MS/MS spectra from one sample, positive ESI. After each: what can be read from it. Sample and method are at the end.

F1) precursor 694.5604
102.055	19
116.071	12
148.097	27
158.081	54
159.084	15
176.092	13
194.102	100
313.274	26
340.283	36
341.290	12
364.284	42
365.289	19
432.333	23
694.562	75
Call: Ranked ion formulas (unconfirmed): C41H76NO7+, score 0.71. If right, neutral C41H75NO7, [M+H]+. Assuming C41H76NO7+: peaks explained: 432.333 C23H46NO6+, 364.284 C22H38NO3+, 313.274 C19H37O3+, 194.102 C7H16NO5+, 176.092 C7H14NO4+, 158.081 C7H12NO3+, 148.097 C6H14NO3+, 116.071 C5H10NO2+, 102.055 C4H8NO2+. Eluted at 31.3 min.

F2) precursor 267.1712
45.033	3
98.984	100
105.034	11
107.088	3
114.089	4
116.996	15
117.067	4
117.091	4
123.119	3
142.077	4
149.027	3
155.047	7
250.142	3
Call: Ranked ion formulas (unconfirmed): C12H28O4P+, score 0.46. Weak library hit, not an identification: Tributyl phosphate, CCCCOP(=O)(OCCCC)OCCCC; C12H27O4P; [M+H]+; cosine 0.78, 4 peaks. Eluted at 31.4 min.

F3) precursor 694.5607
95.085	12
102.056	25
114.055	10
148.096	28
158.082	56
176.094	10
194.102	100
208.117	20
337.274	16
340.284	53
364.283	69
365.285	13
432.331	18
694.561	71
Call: Ranked ion formulas (unconfirmed): C41H76NO7+, score 0.57. If right, neutral C41H75NO7, [M+H]+. Assuming C41H76NO7+: fragment formulas: 432.331 C23H46NO6+, 364.283 C22H38NO3+, 340.284 C20H38NO3+, 337.274 C21H37O3+, 208.117 C8H18NO5+, 194.102 C7H16NO5+, 158.082 C7H12NO3+, 148.096 C6H14NO3+, 114.055 C5H8NO2+, 102.056 C4H8NO2+, 95.085 C7H11+. Eluted at 31.4 min.

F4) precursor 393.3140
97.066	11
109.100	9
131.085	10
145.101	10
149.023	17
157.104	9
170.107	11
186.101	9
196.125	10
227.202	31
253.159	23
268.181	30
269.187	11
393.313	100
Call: Low-mass fragments fit 145.101 C11H13+, 131.085 C10H11+. Eluted at 31.4 min.

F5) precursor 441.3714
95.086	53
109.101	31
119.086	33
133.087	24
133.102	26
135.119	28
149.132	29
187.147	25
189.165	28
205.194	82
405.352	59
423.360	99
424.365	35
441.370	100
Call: Losses from the precursor: 2 H2O to 405.352. Low-mass fragments fit 149.132 C11H17+, 133.102 C10H13+, 119.086 C9H11+, 109.101 C8H13+, 95.086 C7H11+. Eluted at 31.4 min.

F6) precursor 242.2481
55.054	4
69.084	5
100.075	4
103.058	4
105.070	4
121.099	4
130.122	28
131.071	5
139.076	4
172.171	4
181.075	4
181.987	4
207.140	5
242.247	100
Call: Best ion formula, uncertain: C15H32NO+. This scan alone may not settle the call. Eluted at 31.4 min.

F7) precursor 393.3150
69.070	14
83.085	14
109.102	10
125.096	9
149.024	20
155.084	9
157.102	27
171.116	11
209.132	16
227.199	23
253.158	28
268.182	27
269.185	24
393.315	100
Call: Best ion formula, uncertain: C28H41O+. This scan alone may not settle the call. Eluted at 31.4 min.

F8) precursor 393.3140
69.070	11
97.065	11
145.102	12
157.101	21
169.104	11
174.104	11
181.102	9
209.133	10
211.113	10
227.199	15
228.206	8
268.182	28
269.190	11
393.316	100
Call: Best ion formula, uncertain: C28H41O+. Eluted at 31.4 min.

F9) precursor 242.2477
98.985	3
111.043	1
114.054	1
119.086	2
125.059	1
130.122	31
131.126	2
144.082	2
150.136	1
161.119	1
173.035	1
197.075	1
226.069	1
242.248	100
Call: C15H32NO+; most likely C15H31NO as [M+H]+. No structure assigned. Eluted at 31.5 min.
Candidates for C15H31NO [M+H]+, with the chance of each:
  N-octylheptanamide, CCCCCCCCNC(=O)CCCCCC (0.18)
  N-(6-methylheptyl)heptanamide, CCCCCCC(=O)NCCCCCC(C)C (0.04)
  none of these (0.78)
Annotated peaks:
  130.122 C7H16NO+ loss of C8H16
  242.248 C15H32NO+ (precursor)

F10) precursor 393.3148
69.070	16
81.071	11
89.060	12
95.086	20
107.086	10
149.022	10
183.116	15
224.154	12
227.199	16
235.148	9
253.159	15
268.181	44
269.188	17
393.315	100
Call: Best ion formula, uncertain: C28H41O+. This scan alone may not settle the call. Eluted at 31.5 min.

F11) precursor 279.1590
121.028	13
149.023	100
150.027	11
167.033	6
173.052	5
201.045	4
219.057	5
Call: C16H23O4+; most likely C16H22O4 as [M+H]+. No structure assigned. Eluted at 31.5 min.
Candidates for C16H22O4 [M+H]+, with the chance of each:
  Octyl hydrogen phthalate, CCCCCCCCOC(=O)c1ccccc1C(=O)O (0.17)
  Diisobutyl phthalate, CC(C)COC(=O)c1ccccc1C(=O)OCC(C)C (0.08)
  Dibutyl phthalate, CCCCOC(=O)c1ccccc1C(=O)OCCCC (0.07)
  none of these (0.68)
Annotated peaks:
  121.028 C7H5O2+ loss of C9H18O2
  149.023 C8H5O3+ loss of C8H18O
  167.033 C8H7O4+ loss of C8H16

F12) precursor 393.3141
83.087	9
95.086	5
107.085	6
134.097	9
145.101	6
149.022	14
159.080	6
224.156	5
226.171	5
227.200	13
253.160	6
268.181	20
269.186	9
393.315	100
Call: Best ion formula, uncertain: C28H41O+. Eluted at 31.5 min.

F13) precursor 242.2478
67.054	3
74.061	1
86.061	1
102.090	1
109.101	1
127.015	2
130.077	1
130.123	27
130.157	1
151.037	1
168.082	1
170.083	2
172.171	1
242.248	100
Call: C15H32NO+; most likely C15H31NO as [M+H]+. No structure assigned. Eluted at 31.5 min.
Candidates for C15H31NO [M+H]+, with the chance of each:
  N-octylheptanamide, CCCCCCCCNC(=O)CCCCCC (0.38)
  N-(6-methylheptyl)heptanamide, CCCCCCC(=O)NCCCCCC(C)C (0.14)
  none of these (0.48)
Annotated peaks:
  67.054 C5H7+ loss of C10H25NO
  74.061 C3H8NO+ loss of C12H24
  102.090 C5H12NO+ loss of C10H20
  109.101 C8H13+ loss of C7H19NO
  130.123 C7H16NO+ loss of C8H16
  242.248 C15H32NO+ (precursor)

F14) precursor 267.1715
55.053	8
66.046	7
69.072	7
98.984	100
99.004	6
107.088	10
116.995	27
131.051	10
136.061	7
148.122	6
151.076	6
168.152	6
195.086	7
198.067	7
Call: [M+H]+ of C12H27O4P; best candidate, uncertain: Tributyl phosphate, CCCCOP(=O)(OCCCC)OCCCC. Likely class: Organic phosphoric acids and derivatives. Eluted at 31.5 min.
Candidates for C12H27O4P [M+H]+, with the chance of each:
  Tributyl phosphate, CCCCOP(=O)(OCCCC)OCCCC (0.56)
  none of these (0.44)
Annotated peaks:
  98.984 H4O4P+ loss of C12H24

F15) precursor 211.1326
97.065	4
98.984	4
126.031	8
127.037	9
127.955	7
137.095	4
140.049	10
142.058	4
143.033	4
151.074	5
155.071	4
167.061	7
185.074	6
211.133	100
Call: Best ion formula, uncertain: C12H19O3+. This scan alone may not settle the call. Eluted at 31.6 min.

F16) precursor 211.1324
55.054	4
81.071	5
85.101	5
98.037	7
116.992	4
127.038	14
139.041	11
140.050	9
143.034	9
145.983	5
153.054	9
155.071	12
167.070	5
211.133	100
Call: Losses from the precursor: C4H8 to 155.071. Low-mass fragments fit 153.054 C8H9O3+, 85.101 C6H13+. Eluted at 31.6 min.

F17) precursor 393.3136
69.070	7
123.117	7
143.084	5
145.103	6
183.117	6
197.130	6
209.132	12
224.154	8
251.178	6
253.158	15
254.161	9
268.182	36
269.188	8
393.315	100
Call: Best ion formula, uncertain: C28H41O+. Eluted at 31.6 min.
Candidates, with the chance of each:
  1alpha,25-dihydroxyvitamin D2, C=C1C(=CC=C2CCCC3(C)C2CCC3C(C)C=CC(C)C(C)(C)O)CC(O)CC1O as [M+H-2H2O]+ (0.23)
  C=C1C(=CC=C2CCCC3(C)C2CCC3C(C)C=CC=CC=O)CC(C)CC1C as [M+H]+ (0.05)
  1alpha,24S-Dihydroxyvitamin D2, C=C1C(=CC=C2CCCC3(C)C2CCC3C(C)C=CC(C)(O)C(C)C)CC(O)CC1O as [M+H-2H2O]+ (0.04)
  C=C1C(=CC=C2CCCC3(C)C2CCC3C(C)C=CCC(C)(O)CC)CC(O)CC1O as [M+H-2H2O]+ (0.03)
  none of these (0.65)
Annotated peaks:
  69.070 C5H9+
  123.117 C9H15+
  183.117 C14H15+
  209.132 C16H17+ loss of C12H24O
  253.158 C18H21O+ loss of C10H20
  268.182 C19H24O+•
  393.315 C28H41O+ (precursor)

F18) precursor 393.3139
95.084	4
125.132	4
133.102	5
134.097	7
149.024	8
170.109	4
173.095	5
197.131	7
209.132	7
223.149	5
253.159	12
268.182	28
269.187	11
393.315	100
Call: Best ion formula, uncertain: C28H41O+. Likely class: Steroids and steroid derivatives. Eluted at 31.6 min.
Candidates, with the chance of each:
  1alpha,25-dihydroxyvitamin D2, C=C1C(=CC=C2CCCC3(C)C2CCC3C(C)C=CC(C)C(C)(C)O)CC(O)CC1O as [M+H-2H2O]+ (0.30)
  C=C1C(=CC=C2CCCC3(C)C2CCC3C(C)C=CC=CC=O)CC(C)CC1C as [M+H]+ (0.08)
  CC#CC#CCCC(C)C1CCC2C3CC=C4CC(O)CCC4(C)C3CCC12C as [M+H]+ (0.05)
  CC(C)C(C)C=CC(C)C1CCC2C3C=CC4=CC(=O)CCC4(C)C3=CCC12C as [M+H]+ (0.03)
  none of these (0.54)
Annotated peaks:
  125.132 C9H17+
  133.102 C10H13+
  170.109 C13H14+•
  173.095 C12H13O+
  209.132 C16H17+ loss of C12H24O
  223.149 C17H19+ loss of C11H22O
  253.159 C18H21O+ loss of C10H20
  268.182 C19H24O+•
  393.315 C28H41O+ (precursor)

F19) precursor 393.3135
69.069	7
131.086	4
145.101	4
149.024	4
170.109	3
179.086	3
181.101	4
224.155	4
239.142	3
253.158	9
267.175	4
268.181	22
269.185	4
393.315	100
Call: Best ion formula, uncertain: C28H41O+. This scan alone may not settle the call. Eluted at 31.7 min.
Candidates, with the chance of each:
  1alpha,25-dihydroxyvitamin D2, C=C1C(=CC=C2CCCC3(C)C2CCC3C(C)C=CC(C)C(C)(C)O)CC(O)CC1O as [M+H-2H2O]+ (0.22)
  C=C1C(=CC=C2CCCC3(C)C2CCC3C(C)C=CC=CC=O)CC(C)CC1C as [M+H]+ (0.06)
  CC#CC#CCCC(C)C1CCC2C3CC=C4CC(O)CCC4(C)C3CCC12C as [M+H]+ (0.04)
  none of these (0.68)
Annotated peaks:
  69.069 C5H9+
  131.086 C10H11+
  145.101 C11H13+
  170.109 C13H14+•
  179.086 C14H11+
  181.101 C14H13+
  224.155 C17H20+•
  253.158 C18H21O+ loss of C10H20
  267.175 C19H23O+ loss of C9H18
  268.181 C19H24O+•
  393.315 C28H41O+ (precursor)

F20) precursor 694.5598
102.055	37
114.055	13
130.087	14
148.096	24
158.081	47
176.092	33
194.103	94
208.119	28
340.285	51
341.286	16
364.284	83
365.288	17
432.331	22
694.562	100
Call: Ranked ion formulas (unconfirmed): C41H76NO7+, score 0.88. If right, neutral C41H75NO7, [M+H]+. Assuming C41H76NO7+: peaks explained: 432.331 C23H46NO6+, 364.284 C22H38NO3+, 340.285 C20H38NO3+, 194.103 C7H16NO5+, 176.092 C7H14NO4+, 158.081 C7H12NO3+, 148.096 C6H14NO3+, 130.087 C6H12NO2+, 114.055 C5H8NO2+, 102.055 C4H8NO2+. Eluted at 31.7 min.

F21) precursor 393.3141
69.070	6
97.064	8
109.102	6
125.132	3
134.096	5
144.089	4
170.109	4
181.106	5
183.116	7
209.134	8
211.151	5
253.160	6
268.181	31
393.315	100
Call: Best ion formula, uncertain: C28H41O+. This scan alone may not settle the call. Eluted at 31.7 min.

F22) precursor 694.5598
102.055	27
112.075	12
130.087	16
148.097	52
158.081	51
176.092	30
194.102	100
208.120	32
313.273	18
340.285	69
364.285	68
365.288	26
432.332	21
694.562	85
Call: Low-mass fragments fit 158.081 C7H12NO3+, 148.097 C6H14NO3+, 112.075 C6H10NO+, 102.055 C4H8NO2+. Eluted at 31.7 min.

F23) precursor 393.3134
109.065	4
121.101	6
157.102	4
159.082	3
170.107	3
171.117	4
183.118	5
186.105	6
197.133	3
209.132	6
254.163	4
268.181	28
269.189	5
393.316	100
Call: Best ion formula, uncertain: C28H41O+. This scan alone may not settle the call. Eluted at 31.7 min.
Candidates, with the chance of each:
  1alpha,25-dihydroxyvitamin D2, C=C1C(=CC=C2CCCC3(C)C2CCC3C(C)C=CC(C)C(C)(C)O)CC(O)CC1O as [M+H-2H2O]+ (0.22)
  C=C1C(=CC=C2CCCC3(C)C2CCC3C(C)C=CC=CC=O)CC(C)CC1C as [M+H]+ (0.06)
  CC#CC#CCCC(C)C1CCC2C3CC=C4CC(O)CCC4(C)C3CCC12C as [M+H]+ (0.04)
  none of these (0.68)
Annotated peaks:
  109.065 C7H9O+
  121.101 C9H13+
  171.117 C13H15+
  183.118 C14H15+
  197.133 C15H17+ loss of C13H24O
  209.132 C16H17+ loss of C12H24O
  268.181 C19H24O+•
  393.316 C28H41O+ (precursor)

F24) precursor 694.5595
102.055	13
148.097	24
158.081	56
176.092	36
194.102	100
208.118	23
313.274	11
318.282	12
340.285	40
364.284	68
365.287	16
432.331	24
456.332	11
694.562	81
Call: Ranked ion formulas (unconfirmed): C41H76NO7+, score 0.87. If right, neutral C41H75NO7, [M+H]+. Assuming C41H76NO7+: peaks explained: 456.332 C25H46NO6+, 432.331 C23H46NO6+, 364.284 C22H38NO3+, 340.285 C20H38NO3+, 313.274 C19H37O3+, 208.118 C8H18NO5+, 194.102 C7H16NO5+, 176.092 C7H14NO4+, 158.081 C7H12NO3+, 148.097 C6H14NO3+, 102.055 C4H8NO2+. Eluted at 31.7 min.

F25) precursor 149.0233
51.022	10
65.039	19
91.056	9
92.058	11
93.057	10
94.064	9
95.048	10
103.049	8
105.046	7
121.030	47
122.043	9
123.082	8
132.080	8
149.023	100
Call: Best ion formula, uncertain: C8H5O3+. Eluted at 31.7 min.

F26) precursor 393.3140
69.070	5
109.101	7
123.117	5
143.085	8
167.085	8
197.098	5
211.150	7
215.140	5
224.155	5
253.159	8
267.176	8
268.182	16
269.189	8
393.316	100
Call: Best ion formula, uncertain: C28H41O+. This scan alone may not settle the call. Eluted at 31.8 min.
Candidates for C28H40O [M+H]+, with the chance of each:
  Ergosta-4,6,8(14),22-tetraen-3-one, CC(C)C(C)C=CC(C)C1CCC2=C3C=CC4=CC(=O)CCC4(C)C3CCC21C (0.33)
  none of these (0.67)
Annotated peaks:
  69.070 C5H9+
  109.101 C8H13+
  123.117 C9H15+
  143.085 C11H11+
  167.085 C13H11+
  253.159 C18H21O+ loss of C10H20
  268.182 C19H24O+•
  393.316 C28H41O+ (precursor)

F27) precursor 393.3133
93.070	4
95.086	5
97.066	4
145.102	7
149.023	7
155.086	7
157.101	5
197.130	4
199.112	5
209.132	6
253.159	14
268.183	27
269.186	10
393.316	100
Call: Best ion formula, uncertain: C28H41O+. This scan alone may not settle the call. Eluted at 31.8 min.
Candidates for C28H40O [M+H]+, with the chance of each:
  Ergosta-4,6,8(14),22-tetraen-3-one, CC(C)C(C)C=CC(C)C1CCC2=C3C=CC4=CC(=O)CCC4(C)C3CCC21C (0.33)
  none of these (0.67)
Annotated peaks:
  93.070 C7H9+
  95.086 C7H11+
  145.102 C11H13+
  155.086 C12H11+
  157.101 C12H13+
  199.112 C14H15O+ loss of C14H26
  209.132 C16H17+ loss of C12H24O
  253.159 C18H21O+ loss of C10H20
  268.183 C19H24O+•
  393.316 C28H41O+ (precursor)

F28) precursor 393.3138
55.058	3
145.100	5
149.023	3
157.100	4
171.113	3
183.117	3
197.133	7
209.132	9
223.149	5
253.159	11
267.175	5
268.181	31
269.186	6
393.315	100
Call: C28H41O+; most likely C28H40O as [M+H]+. No structure assigned. Eluted at 31.8 min.
Candidates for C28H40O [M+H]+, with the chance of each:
  Ergosta-4,6,8(14),22-tetraen-3-one, CC(C)C(C)C=CC(C)C1CCC2=C3C=CC4=CC(=O)CCC4(C)C3CCC21C (0.23)
  none of these (0.77)
Annotated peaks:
  157.100 C12H13+
  183.117 C14H15+
  197.133 C15H17+ loss of C13H24O
  209.132 C16H17+ loss of C12H24O
  253.159 C18H21O+ loss of C10H20
  268.181 C19H24O+•
  393.315 C28H41O+ (precursor)

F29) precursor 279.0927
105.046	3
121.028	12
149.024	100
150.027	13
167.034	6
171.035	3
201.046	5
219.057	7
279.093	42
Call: Composition C18H16OP+; not identified further. Some main peaks are unassigned, so the spectrum may be mixed. Eluted at 31.8 min.

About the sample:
Sample origin: Stereospermum acuminatissimum
Study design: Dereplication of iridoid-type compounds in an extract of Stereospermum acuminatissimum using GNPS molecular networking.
Dataset: extraction of irridoids from stereospermum genus.
Tags: iridoids
